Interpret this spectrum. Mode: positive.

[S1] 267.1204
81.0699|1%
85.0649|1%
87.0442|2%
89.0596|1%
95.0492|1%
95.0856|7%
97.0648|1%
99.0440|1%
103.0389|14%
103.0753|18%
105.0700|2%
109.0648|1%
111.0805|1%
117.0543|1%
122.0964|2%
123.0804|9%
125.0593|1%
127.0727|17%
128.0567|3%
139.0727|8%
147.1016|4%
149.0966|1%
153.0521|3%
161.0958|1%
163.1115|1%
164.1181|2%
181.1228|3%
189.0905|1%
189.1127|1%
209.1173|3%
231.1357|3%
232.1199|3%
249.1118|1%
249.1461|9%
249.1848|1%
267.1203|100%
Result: Likely formula C12H20O5 ([M+Na]+, ion C12H20NaO5+). A better scan would help confirm this. (p = 0.75). RT = 2.2 min

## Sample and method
Species named by the depositors: Homo sapiens
Mass spectrometer: Q Exactive
Preparation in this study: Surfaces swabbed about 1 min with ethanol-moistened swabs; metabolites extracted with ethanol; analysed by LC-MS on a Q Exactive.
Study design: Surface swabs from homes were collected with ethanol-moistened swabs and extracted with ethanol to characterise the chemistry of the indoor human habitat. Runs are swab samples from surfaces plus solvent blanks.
Extract: ethanol
Setting: house
Material: surface swab
Study: Homechem LCMS data
